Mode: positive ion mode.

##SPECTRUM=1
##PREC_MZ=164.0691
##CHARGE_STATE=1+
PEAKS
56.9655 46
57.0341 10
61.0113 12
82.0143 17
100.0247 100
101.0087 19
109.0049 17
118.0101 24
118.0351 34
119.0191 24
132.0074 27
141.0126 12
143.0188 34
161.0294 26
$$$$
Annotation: Small ions: 57.0341 C3H5O+. No formula scored well. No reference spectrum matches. RT 5.7 min.

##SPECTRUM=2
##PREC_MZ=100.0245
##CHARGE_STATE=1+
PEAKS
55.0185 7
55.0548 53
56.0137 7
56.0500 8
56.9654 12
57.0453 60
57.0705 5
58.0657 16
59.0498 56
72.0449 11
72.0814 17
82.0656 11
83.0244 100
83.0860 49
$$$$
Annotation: No formula scored well. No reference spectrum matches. RT 5.8 min.

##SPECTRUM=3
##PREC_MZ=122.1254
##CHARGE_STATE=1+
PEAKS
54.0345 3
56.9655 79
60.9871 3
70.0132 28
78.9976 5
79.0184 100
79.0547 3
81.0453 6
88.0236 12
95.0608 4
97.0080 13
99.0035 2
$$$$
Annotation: No formula scored well. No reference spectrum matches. RT 6.0 min.

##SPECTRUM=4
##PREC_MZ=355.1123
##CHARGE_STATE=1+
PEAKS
69.0340 26 (C4H5O+)
71.0497 6 (C4H7O+)
81.0339 21 (C5H5O+)
99.0444 11 (C5H7O2+)
130.0287 10
133.0760 5 (C8H9N2+)
148.0391 7 (C8H6NO2+)
157.0396 11 (C9H5N2O+)
175.0500 5 (C9H7N2O2+)
177.0658 9 (C9H9N2O2+)
203.0448 24 (C10H7N2O3+)
205.0606 5 (C10H9N2O3+)
221.0554 100 (C10H9N2O4+)
337.1025 21 (C15H17N2O7+)
$$$$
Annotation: Ion formula probably C15H19N2O8+. RT 6.5 min.

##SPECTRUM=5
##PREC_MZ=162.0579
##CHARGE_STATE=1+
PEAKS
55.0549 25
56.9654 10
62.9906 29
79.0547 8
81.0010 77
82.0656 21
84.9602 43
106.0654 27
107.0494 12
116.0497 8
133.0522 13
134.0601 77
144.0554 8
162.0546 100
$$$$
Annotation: Small ions: 82.0656 C5H8N+, 55.0549 C4H7+. No formula scored well. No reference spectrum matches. RT 6.9 min.

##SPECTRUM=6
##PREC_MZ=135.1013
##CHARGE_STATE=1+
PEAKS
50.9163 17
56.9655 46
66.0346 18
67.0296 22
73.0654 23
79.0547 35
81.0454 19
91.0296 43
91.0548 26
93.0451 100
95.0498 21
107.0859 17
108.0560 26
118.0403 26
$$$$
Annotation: Ion formula C6H15O3+; adduct and structure open. RT 6.9 min.

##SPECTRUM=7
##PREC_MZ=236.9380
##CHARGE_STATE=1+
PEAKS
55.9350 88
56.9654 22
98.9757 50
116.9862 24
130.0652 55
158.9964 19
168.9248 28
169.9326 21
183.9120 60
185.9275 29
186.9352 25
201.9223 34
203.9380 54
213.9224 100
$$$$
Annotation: Likely inorganic or metal-containing ion. RT 7.0 min.

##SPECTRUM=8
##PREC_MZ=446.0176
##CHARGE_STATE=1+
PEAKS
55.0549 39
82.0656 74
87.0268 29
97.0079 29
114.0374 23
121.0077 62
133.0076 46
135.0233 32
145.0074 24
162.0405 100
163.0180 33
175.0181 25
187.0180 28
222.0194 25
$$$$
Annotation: Small ions: 82.0656 C5H8N+, 55.0549 C4H7+. No formula scored well. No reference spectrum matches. RT 7.2 min.

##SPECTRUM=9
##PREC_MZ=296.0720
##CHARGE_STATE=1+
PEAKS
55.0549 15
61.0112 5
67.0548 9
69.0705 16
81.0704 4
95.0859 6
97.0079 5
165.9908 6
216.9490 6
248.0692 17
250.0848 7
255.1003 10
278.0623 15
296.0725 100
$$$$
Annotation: Mass differences fit H2O to 278.0623, CH4S to 248.0692. Small ions: 95.0859 C7H11+, 81.0704 C6H9+, 69.0705 C5H9+, 67.0548 C5H7+, 55.0549 C4H7+. Formula candidates: C10H19NO5PS+ (75% of fragment height). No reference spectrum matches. RT 7.3 min.

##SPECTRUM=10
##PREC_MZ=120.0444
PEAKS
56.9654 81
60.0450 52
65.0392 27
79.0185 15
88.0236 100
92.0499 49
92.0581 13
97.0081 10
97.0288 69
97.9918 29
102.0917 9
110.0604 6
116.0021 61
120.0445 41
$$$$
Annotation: Mass differences fit CO to 92.0499. Small ions: 92.0499 C6H6N+, 79.0185 C5H3O+, 65.0392 C5H5+. No formula scored well. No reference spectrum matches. RT 7.5 min.

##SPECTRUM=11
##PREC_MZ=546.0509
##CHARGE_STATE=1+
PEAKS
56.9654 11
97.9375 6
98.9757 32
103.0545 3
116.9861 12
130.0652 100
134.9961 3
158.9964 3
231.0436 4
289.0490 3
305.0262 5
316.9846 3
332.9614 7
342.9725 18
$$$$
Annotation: Mass differences fit C8H13NO5 to 342.9725. Small ions: 130.0652 C9H8N+. Possible markers: 130.0652 (indole methylene). Formula candidates: C15H22N3O15P2+ (83% of fragment height). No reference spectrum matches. RT 7.6 min.

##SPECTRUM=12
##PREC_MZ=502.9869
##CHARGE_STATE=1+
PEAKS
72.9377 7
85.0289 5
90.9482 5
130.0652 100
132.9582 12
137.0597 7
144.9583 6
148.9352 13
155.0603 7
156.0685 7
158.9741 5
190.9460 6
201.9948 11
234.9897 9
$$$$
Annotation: Small ions: 130.0652 C9H8N+, 85.0289 C4H5O2+. Possible markers: 130.0652 (indole methylene). No formula scored well. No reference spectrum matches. RT 7.6 min.

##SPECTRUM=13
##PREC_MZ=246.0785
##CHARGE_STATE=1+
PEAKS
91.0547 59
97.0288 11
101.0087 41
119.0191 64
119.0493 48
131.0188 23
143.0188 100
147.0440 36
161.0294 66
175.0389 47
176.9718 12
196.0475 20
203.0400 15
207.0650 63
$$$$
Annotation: Small ions: 97.0288 C5H5O2+, 91.0547 C7H7+. Possible markers: 91.0547 (benzyl or tropylium). No formula scored well. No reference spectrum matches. RT 7.7 min.

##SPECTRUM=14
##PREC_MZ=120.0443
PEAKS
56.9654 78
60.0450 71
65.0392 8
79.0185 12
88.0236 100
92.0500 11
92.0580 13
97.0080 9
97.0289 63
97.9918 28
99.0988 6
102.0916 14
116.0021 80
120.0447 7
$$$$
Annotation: Ion formula probably C7H6NO+. This ion alone may not settle the call. Some main peaks are unassigned, so the spectrum may be mixed. RT 7.9 min.

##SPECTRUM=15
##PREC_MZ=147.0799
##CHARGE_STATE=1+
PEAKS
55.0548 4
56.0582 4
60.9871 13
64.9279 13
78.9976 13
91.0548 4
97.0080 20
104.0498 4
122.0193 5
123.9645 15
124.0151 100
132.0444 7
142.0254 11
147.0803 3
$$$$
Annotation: Ion formula C10H11O+; adduct and structure open. This ion alone may not settle the call. Some main peaks are unassigned, so the spectrum may be mixed. RT 8.2 min.

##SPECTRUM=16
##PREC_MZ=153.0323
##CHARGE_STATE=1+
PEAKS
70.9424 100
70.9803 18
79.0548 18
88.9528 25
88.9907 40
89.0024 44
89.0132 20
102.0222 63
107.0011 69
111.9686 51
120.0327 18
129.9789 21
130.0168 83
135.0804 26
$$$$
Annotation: No formula scored well. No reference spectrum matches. RT 8.5 min.

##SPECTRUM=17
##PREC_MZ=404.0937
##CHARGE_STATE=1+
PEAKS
65.0392 6 (C5H5+)
91.0546 54 (C7H7+)
119.0493 51 (C8H7O+)
132.0204 4
147.0439 38 (C9H7O2+)
149.0232 4 (C8H5O3+)
157.0107 29 (C4H6NaO5+)
157.0396 4
175.0388 39 (C10H7O3+)
207.0649 100 (C11H11O4+)
229.0470 49 (C11H10NaO4+)
239.0761 4 (C8H15O8+)
301.0551 8 (C12H13O9+)
319.0664 5
$$$$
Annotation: Ion formula probably C17H19NNaO9+. RT 9.0 min.

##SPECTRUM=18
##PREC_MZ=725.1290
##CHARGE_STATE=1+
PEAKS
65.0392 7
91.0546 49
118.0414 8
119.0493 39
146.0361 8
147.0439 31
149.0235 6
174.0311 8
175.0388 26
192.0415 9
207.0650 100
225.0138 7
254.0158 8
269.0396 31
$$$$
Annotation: Small ions: 91.0546 C7H7+, 65.0392 C5H5+. Possible markers: 91.0546 (benzyl or tropylium). Formula candidates: C29H29N2O20+ (94% of fragment height). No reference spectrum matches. RT 9.1 min.

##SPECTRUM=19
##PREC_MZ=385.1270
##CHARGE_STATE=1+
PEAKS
66.0470 2
79.0547 3
91.0546 4 (C7H7+)
94.0417 17 (C6H6O+•)
95.0496 3
107.0493 3
109.0650 7 (C7H9O+)
115.0544 2
122.0363 19 (C7H6O2+•)
137.0597 100 (C8H9O2+)
158.0362 2
201.0543 10 (C12H9O3+)
$$$$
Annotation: Ion formula probably C21H21O7+. RT 9.3 min.

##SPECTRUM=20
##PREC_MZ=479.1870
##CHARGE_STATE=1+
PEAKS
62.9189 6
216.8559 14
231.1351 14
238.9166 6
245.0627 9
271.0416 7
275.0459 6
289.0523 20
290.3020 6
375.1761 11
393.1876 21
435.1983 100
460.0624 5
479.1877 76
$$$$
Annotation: Ion formula C22H32NaO10+; adduct and structure open. This ion alone may not settle the call. RT 9.6 min.

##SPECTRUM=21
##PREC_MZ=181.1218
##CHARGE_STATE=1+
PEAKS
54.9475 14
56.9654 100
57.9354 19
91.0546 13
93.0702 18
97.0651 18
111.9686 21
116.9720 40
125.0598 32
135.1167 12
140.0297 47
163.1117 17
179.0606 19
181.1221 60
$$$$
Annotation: C11H17O2+; most likely C11H16O2 as [M+H]+. No structure assigned. Some main peaks are unassigned, so the spectrum may be mixed. RT 10.5 min.

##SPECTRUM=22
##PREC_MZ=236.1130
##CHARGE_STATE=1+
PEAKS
55.0549 82 (C4H7+)
61.0112 35 (C2H5S+)
67.0548 57 (C5H7+)
69.0704 100 (C5H9+)
79.0547 66 (C6H7+)
81.0704 27 (C6H9+)
82.0656 53 (C5H8N+)
91.0546 24 (C7H7+)
93.0703 98 (C7H9+)
95.0859 36 (C7H11+)
96.0811 47 (C6H10N+)
121.1012 29 (C9H13+)
138.1276 34 (C9H16N+)
155.0888 24 (C9H15S+)
$$$$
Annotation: Ion formula probably C10H22NOS2+. RT 10.5 min.
Structure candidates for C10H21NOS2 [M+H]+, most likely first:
  9-[(methylthio)nonyl]thiohydroximic acid, CSCCCCCCCCC(S)=NO (24%)
  something else (76%)

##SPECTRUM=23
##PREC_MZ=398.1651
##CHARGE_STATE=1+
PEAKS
55.0549 44 (C4H7+)
67.0548 36 (C5H7+)
69.0341 21 (C4H5O+)
69.0704 66 (C5H9+)
79.0547 52 (C6H7+)
81.0704 22 (C6H9+)
82.0656 46 (C5H8N+)
85.0289 75 (C4H5O2+)
93.0703 92 (C7H9+)
95.0859 29 (C7H11+)
96.0812 43 (C6H10N+)
97.0287 26 (C5H5O2+)
121.1012 28 (C9H13+)
138.1276 100 (C9H16N+)
$$$$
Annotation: Tentatively 8-methylthiooctylglucosinolate, CSCCCCCCCCC(=NO)SC1OC(CO)C(O)C(O)C1O or a related isomer (C16H31NO6S2, [M+H]+). Likely class: Organooxygen compounds. RT 10.5 min.
Structure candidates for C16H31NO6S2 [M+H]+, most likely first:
  8-methylthiooctylglucosinolate, CSCCCCCCCCC(=NO)SC1OC(CO)C(O)C(O)C1O (16%)
  something else (84%)

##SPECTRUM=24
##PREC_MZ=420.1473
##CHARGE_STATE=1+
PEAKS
56.9654 13
113.0212 6 (C3H6NaO3+)
185.0419 100
201.0367 8
203.0521 3
208.1127 4
219.0294 61
221.0504 3
224.1076 22
237.0795 9 (C9H17O5S+)
258.0954 37
263.0590 7 (C10H15O6S+)
281.0693 9
420.1480 30 (C16H31NNaO6S2+ (precursor))
$$$$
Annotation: [M+Na]+ of C16H31NO6S2; probably 8-methylthiooctylglucosinolate, CSCCCCCCCCC(=NO)SC1OC(CO)C(O)C(O)C1O or a near isomer. Likely class: Organooxygen compounds. RT 10.5 min.
Structure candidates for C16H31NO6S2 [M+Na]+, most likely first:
  8-methylthiooctylglucosinolate, CSCCCCCCCCC(=NO)SC1OC(CO)C(O)C(O)C1O (26%)
  something else (74%)

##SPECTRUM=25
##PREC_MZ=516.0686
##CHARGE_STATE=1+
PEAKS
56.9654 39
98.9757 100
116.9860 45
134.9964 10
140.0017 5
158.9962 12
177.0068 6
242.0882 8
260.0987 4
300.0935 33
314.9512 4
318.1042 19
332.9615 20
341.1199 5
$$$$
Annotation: Reads as calcium adduct ion (CaC18H23N3O10Cl+). RT 10.5 min.

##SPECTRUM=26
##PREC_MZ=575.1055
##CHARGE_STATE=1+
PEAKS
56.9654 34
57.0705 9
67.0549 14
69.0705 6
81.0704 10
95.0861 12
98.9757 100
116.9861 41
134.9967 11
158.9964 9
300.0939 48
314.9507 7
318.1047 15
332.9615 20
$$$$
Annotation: Small ions: 95.0861 C7H11+, 81.0704 C6H9+, 69.0705 C5H9+, 67.0549 C5H7+, 57.0705 C4H9+. No formula scored well. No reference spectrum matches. RT 10.6 min.

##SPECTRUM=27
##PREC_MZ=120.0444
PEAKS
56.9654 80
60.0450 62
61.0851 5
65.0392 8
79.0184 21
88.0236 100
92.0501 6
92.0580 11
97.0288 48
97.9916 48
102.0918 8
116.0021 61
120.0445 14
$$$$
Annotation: Small ions: 92.0501 C6H6N+, 79.0184 C5H3O+, 65.0392 C5H5+. No formula scored well. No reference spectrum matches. RT 10.6 min.

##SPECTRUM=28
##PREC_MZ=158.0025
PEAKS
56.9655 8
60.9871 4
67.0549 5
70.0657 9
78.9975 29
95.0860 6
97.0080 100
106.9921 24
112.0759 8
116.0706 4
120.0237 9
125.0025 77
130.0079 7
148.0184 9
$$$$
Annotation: No formula scored well. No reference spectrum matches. RT 10.8 min.

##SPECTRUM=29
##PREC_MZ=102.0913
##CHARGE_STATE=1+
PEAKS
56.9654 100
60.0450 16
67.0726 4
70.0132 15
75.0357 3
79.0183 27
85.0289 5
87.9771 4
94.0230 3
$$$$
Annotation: Ion formula probably C5H12NO+. Possibly formed in the source. Some main peaks are unassigned, so the spectrum may be mixed. RT 11.2 min.

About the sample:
Source: Arabidopsis thaliana
Instrument: Q Exactive
Setting: ambient light
Material: leaves
Genotype: wild type (Col)
Time: 3 h after wounding
Method: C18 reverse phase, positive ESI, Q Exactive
Extract: methanol-water (1:1)
Treatment: wounding
Dataset: Athaliana WT mutant 0-6h positive mode
